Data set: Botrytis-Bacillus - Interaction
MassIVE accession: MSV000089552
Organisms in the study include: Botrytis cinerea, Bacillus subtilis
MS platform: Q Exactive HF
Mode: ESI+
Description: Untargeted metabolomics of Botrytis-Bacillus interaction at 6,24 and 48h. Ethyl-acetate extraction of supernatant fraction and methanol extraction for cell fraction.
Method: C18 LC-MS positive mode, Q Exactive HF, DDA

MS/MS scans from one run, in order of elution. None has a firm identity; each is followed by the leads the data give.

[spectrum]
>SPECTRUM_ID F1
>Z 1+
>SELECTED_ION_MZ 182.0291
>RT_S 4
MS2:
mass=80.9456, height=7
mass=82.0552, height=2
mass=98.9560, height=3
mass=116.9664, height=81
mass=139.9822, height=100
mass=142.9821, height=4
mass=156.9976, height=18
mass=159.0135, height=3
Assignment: Reads as inorganic or metal-containing ion. Confidence 0.80.

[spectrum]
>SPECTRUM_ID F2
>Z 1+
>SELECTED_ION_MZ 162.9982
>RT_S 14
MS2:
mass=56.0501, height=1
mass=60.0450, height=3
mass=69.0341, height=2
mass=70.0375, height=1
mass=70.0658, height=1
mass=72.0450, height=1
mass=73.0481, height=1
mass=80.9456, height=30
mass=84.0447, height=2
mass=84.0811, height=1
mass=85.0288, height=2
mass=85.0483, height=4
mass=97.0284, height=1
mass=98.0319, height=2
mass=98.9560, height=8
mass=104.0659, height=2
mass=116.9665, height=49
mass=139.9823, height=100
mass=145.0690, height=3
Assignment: Reads as inorganic or metal-containing ion. Confidence 0.80.

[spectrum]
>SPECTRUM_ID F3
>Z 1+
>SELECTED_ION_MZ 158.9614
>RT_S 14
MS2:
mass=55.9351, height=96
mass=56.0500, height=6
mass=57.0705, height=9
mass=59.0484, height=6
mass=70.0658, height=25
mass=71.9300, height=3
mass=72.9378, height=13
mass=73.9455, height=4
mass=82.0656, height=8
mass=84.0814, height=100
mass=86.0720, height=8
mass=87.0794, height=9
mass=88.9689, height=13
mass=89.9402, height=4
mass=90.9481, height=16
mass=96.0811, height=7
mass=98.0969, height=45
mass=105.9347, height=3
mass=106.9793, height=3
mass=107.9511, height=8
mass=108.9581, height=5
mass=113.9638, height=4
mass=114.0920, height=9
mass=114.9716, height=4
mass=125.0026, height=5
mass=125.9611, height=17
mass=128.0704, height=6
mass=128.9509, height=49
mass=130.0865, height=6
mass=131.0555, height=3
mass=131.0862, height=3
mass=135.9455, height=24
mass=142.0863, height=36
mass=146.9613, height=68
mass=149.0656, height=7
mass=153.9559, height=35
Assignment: Probably not a sample metabolite as such: iron adduct ion, FeC3H5NO3+. Confidence 0.96.

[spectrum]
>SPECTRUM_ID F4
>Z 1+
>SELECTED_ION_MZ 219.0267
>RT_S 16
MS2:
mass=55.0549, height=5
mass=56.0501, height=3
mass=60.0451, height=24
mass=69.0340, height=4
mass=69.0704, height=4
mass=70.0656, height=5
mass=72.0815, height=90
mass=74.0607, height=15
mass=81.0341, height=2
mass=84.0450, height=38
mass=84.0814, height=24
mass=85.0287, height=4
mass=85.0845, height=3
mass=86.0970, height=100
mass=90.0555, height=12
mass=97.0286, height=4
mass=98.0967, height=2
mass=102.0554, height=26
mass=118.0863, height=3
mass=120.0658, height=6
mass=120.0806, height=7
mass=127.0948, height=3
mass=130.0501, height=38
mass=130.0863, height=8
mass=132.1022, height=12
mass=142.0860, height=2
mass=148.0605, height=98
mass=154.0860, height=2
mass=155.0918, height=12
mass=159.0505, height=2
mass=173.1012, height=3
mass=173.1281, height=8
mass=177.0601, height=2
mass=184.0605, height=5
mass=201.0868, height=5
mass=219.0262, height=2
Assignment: By mass alone: 130.0501 C5H8NO3+, 102.0554 C4H8NO2+, 90.0555 C3H8NO2+, 84.0450 C4H6NO+, 74.0607 C3H8NO+. Often a marker: 84.0450 (glutamate or glutamine fragment); isomers are possible.

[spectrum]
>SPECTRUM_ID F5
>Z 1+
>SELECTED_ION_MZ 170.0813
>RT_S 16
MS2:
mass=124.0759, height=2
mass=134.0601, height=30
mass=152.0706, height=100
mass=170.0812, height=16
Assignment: Likely pyridoxine, Cc1ncc(CO)c(CO)c1O or a close isomer (C8H11NO3, [M+H]+). Class: Pyridines and derivatives. Confidence 0.85.
Chance of each structure for C8H11NO3 [M+H]+: 0.46 pyridoxine, Cc1ncc(CO)c(CO)c1O; 0.54 none of these
Peak formulas, by exact mass: 170.0812: C8H12NO3+ precursor; 152.0706: C8H10NO2+ loss of H2O; 134.0601: C8H8NO+ loss of 2 H2O

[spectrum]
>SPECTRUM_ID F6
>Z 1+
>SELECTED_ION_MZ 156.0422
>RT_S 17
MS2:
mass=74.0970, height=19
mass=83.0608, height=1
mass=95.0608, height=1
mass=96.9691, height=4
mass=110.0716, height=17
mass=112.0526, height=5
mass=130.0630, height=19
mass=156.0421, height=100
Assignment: The ion is C8H7NNaO+. Another ion of the same compound would help confirm this.

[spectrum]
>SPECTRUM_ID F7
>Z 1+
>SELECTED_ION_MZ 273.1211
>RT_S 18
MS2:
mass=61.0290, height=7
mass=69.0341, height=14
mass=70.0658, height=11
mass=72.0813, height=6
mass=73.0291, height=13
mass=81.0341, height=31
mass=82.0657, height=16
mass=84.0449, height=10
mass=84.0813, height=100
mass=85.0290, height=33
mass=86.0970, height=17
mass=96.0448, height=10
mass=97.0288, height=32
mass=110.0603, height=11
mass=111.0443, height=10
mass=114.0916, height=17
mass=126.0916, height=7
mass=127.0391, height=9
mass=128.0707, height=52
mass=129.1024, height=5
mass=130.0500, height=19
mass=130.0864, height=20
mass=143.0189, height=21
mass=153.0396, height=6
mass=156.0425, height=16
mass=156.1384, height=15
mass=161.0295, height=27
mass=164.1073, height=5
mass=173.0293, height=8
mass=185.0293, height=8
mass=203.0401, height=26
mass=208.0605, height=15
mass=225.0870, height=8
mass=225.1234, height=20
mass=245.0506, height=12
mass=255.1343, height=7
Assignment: By mass alone: 164.1073 C10H14NO+, 130.0864 C6H12NO2+, 130.0500 C5H8NO3+, 129.1024 C6H13N2O+, 128.0707 C6H10NO2+, 127.0391 C6H7O3+, 126.0916 C7H12NO+, 114.0916 C6H12NO+, 111.0443 C6H7O2+, 110.0603 C6H8NO+, 97.0288 C5H5O2+, 96.0448 C5H6NO+, 86.0970 C5H12N+, 85.0290 C4H5O2+, 84.0813 C5H10N+, 84.0449 C4H6NO+, 82.0657 C5H8N+, 81.0341 C5H5O+, 73.0291 C3H5O2+, 72.0813 C4H10N+, 70.0658 C4H8N+, 69.0341 C4H5O+, 61.0290 C2H5O2+. Often a marker: 86.0970 (leucine or isoleucine immonium), 84.0813 (lysine or pipecolate immonium); isomers are possible.

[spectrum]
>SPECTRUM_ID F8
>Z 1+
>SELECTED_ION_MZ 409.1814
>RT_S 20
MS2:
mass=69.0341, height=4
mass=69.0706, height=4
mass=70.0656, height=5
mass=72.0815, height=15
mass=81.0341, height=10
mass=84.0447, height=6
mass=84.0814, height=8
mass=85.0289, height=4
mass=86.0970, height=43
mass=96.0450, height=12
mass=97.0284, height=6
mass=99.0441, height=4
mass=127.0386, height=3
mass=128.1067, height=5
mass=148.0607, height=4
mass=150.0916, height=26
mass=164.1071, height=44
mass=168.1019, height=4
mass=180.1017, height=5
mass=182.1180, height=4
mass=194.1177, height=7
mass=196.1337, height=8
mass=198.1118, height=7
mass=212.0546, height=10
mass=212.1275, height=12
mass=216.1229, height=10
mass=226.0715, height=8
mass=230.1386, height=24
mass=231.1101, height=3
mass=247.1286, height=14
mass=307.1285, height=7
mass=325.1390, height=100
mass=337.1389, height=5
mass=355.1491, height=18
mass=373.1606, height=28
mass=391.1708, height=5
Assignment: Ion C16H29N2O10+, likely [M+H]+ of C16H28N2O10; structure open. Class: Carboxylic acids and derivatives. Confidence 0.89.
Chance of each structure for C16H28N2O10 [M+H]+: 0.35 N-(1-deoxyfructos-1-yl)-isoleucyl-aspartate, CCC(C)C(NCC1(O)OCC(O)C(O)C1O)C(=O)NC(CC(=O)O)C(=O)O; 0.05 N-(1-deoxyfructos-1-yl)-valyl-glutamate, CC(C)C(NCC1(O)OCC(O)C(O)C1O)C(=O)NC(CCC(=O)O)C(=O)O; 0.04 CC(C)CC(NCC(=O)C(O)C(O)C(O)CO)C(=O)NC(CC(=O)O)C(=O)O (in silico); 0.56 none of these
Peak formulas, by exact mass: 391.1708: C16H27N2O9+ loss of H2O; 373.1606: C16H25N2O8+ loss of 2 H2O; 337.1389: C16H21N2O6+ loss of H8O4; 325.1390: C15H21N2O6+ loss of CH8O4; 307.1285: C15H19N2O5+; 247.1286: C10H19N2O5+; 230.1386: C11H20NO4+; 216.1229: C10H18NO4+; 196.1337: C11H18NO2+; 194.1177: C11H16NO2+; 182.1180: C10H16NO2+; 180.1017: C10H14NO2+; 168.1019: C9H14NO2+; 164.1071: C10H14NO+; 150.0916: C9H12NO+; 148.0607: C5H10NO4+; 128.1067: C7H14NO+; 97.0284: C5H5O2+; 96.0450: C5H6NO+; 86.0970: C5H12N+; 85.0289: C4H5O2+; 84.0814: C5H10N+; 84.0447: C4H6NO+; 81.0341: C5H5O+; 72.0815: C4H10N+; 70.0656: C4H8N+; 69.0341: C4H5O+

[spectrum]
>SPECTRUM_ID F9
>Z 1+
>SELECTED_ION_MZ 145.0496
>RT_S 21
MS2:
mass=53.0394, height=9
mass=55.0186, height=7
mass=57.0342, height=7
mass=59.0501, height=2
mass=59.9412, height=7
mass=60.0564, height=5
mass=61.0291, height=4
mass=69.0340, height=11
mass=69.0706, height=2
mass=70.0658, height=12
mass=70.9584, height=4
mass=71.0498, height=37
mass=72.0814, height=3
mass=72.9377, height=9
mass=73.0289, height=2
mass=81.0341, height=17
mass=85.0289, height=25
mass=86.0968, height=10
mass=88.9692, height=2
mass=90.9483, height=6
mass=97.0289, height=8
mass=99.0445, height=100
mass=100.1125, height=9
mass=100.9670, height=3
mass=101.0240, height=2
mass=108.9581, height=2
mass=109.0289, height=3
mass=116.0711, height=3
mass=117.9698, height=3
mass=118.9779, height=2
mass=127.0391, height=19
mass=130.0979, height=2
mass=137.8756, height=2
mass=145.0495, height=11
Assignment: Mass differences fit H2O to 127.0391, CH2O2 to 99.0445, C2H4O2 to 85.0289, C2H2O3 to 71.0498. By mass alone: 127.0391 C6H7O3+, 99.0445 C5H7O2+, 97.0289 C5H5O2+, 85.0289 C4H5O2+, 81.0341 C5H5O+, 71.0498 C4H7O+, 69.0340 C4H5O+, 57.0342 C3H5O+.

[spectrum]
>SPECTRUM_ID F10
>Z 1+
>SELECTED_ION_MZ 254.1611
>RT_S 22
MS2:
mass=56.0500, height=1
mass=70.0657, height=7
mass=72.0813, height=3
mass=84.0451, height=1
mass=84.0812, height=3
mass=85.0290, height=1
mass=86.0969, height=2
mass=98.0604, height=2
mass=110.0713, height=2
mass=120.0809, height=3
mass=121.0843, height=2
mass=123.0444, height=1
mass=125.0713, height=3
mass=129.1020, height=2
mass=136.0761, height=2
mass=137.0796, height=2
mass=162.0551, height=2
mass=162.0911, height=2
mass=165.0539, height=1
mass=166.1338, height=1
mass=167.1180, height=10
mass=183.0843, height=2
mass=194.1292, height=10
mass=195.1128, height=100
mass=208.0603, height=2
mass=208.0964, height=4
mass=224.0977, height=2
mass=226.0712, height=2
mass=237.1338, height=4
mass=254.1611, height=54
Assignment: Tentatively Verpacamide A, NC(N)=NCCCC1NC(=O)C2CCCN2C1=O or a related isomer (C11H19N5O2, [M+H]+). Class: Carboxylic acids and derivatives. Confidence 0.58.
Chance of each structure for C11H19N5O2 [M+H]+: 0.58 Verpacamide A, NC(N)=NCCCC1NC(=O)C2CCCN2C1=O; 0.42 none of these
Peak formulas, by exact mass: 254.1611: C11H20N5O2+ precursor; 195.1128: C10H15N2O2+ loss of CH5N3; 194.1292: C10H16N3O+ loss of CH4N2O; 167.1180: C9H15N2O+ loss of C2H5N3O; 70.0657: C4H8N+

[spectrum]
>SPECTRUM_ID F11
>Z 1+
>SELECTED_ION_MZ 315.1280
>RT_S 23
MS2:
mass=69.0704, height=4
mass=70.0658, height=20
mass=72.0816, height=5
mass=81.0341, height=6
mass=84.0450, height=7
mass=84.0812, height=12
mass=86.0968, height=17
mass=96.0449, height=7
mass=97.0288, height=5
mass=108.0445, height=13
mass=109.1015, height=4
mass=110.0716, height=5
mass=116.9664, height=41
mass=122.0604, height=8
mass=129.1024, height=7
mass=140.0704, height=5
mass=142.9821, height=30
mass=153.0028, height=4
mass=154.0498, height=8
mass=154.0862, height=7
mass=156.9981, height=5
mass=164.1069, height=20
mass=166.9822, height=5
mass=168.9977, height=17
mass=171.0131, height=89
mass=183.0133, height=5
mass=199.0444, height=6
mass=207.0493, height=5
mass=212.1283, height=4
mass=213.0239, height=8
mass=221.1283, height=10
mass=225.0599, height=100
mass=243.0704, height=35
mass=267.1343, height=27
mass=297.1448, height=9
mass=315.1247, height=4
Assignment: By mass alone: 154.0862 C8H12NO2+, 154.0498 C7H8NO3+, 129.1024 C6H13N2O+, 122.0604 C7H8NO+, 108.0445 C6H6NO+, 97.0288 C5H5O2+, 96.0449 C5H6NO+, 86.0968 C5H12N+, 84.0812 C5H10N+, 84.0450 C4H6NO+, 81.0341 C5H5O+, 70.0658 C4H8N+. Often a marker: 86.0968 (leucine or isoleucine immonium), 70.0658 (proline immonium); isomers are possible.

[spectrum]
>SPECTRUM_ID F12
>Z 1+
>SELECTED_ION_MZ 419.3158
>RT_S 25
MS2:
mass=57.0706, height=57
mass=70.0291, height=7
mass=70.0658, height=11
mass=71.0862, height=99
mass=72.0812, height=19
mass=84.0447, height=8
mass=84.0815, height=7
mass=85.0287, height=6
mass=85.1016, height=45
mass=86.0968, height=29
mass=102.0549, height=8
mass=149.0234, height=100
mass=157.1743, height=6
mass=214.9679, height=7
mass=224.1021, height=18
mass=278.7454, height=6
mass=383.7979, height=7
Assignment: By mass alone: 102.0549 C4H8NO2+, 86.0968 C5H12N+, 85.1016 C6H13+, 85.0287 C4H5O2+, 84.0815 C5H10N+, 84.0447 C4H6NO+, 72.0812 C4H10N+, 71.0862 C5H11+, 70.0658 C4H8N+, 70.0291 C3H4NO+, 57.0706 C4H9+. Often a marker: 86.0968 (leucine or isoleucine immonium); isomers are possible.

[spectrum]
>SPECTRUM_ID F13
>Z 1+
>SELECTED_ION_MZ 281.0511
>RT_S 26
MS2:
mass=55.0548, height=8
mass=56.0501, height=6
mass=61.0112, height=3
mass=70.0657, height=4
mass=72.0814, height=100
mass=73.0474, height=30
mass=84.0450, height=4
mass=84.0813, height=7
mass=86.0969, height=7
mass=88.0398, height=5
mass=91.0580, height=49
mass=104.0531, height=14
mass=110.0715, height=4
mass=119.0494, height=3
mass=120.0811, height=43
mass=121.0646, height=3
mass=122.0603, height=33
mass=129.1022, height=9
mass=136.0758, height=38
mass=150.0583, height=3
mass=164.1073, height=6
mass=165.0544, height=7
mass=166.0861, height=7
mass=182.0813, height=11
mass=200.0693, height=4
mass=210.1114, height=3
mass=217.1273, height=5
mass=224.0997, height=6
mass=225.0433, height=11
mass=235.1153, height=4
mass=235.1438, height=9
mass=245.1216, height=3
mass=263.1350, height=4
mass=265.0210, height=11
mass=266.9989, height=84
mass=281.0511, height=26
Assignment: Reads as metal adduct ion. A better scan would help confirm this. Confidence 0.80.

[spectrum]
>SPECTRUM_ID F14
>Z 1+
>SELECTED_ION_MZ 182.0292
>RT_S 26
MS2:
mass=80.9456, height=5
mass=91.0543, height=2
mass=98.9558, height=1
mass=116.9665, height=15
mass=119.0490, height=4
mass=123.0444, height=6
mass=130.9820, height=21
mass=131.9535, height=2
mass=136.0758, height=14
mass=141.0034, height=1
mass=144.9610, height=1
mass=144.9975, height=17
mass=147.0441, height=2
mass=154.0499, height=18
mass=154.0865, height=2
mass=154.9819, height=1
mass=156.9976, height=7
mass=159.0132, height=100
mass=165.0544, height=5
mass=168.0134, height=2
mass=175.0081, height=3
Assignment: Reads as inorganic or metal-containing ion. A better scan would help confirm this. Confidence 0.78.

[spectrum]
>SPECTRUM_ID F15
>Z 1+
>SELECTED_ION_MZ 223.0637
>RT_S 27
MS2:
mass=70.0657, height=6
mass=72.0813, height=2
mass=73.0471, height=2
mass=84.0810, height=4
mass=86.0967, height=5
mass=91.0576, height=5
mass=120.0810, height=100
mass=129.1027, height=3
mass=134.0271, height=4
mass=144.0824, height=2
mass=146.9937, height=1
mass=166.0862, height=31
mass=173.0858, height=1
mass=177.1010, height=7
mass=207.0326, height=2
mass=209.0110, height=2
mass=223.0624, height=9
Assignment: By mass alone: 120.0810 C8H10N+, 70.0657 C4H8N+. Often a marker: 120.0810 (phenylalanine immonium); isomers are possible.

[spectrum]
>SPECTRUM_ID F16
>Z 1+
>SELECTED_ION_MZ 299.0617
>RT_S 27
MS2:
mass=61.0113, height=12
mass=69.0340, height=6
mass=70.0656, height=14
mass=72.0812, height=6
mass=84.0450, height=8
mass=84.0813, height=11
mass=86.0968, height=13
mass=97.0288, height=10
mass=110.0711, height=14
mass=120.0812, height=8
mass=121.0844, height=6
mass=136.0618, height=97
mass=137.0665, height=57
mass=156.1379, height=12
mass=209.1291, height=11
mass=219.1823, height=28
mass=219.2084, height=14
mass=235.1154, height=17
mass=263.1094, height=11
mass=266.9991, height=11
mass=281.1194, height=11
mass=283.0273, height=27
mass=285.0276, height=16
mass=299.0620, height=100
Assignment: By mass alone: 136.0618 C5H6N5+, 110.0711 C5H8N3+, 97.0288 C5H5O2+, 86.0968 C5H12N+, 84.0813 C5H10N+, 84.0450 C4H6NO+, 72.0812 C4H10N+, 70.0656 C4H8N+, 69.0340 C4H5O+. Often a marker: 136.0618 (protonated adenine); isomers are possible.
